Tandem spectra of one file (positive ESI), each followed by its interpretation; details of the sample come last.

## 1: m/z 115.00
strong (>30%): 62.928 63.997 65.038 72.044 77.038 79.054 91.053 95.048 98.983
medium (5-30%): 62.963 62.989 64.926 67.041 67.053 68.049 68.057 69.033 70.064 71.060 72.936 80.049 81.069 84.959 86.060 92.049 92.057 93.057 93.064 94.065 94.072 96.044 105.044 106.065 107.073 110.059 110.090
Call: Reads as inorganic or metal-containing ion. This scan alone may not settle the call. RT = 0.9 min

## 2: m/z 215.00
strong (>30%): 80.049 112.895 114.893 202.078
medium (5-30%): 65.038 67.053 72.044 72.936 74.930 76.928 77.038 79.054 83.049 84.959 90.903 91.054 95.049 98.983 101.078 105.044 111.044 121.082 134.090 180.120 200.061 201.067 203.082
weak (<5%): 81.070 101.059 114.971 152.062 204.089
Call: Reads as inorganic or metal-containing ion. This scan alone may not settle the call. RT = 0.9 min

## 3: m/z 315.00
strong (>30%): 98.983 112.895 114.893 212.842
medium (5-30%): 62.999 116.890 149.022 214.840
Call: Reads as inorganic or metal-containing ion. RT = 0.9 min

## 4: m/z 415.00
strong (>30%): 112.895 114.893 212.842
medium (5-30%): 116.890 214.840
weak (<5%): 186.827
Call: Reads as inorganic or metal-containing ion. RT = 0.9 min

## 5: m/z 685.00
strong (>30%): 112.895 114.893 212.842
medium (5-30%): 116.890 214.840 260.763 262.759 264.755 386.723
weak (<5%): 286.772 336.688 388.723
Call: Reads as inorganic or metal-containing ion. RT = 0.9 min

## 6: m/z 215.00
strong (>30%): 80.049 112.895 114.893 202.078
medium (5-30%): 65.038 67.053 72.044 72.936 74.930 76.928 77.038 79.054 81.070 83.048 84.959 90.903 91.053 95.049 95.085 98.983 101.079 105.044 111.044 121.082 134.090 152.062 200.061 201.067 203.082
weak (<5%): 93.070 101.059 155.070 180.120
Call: Reads as inorganic or metal-containing ion. This scan alone may not settle the call. RT = 0.9 min

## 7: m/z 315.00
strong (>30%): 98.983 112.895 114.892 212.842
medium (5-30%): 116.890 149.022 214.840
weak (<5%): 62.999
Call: Reads as inorganic or metal-containing ion. RT = 0.9 min

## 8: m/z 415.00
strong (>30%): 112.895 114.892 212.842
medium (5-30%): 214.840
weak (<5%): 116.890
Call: Reads as inorganic or metal-containing ion. RT = 0.9 min

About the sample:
Species named by the depositors: Water
Material: drinking water passive sampler extract
Method: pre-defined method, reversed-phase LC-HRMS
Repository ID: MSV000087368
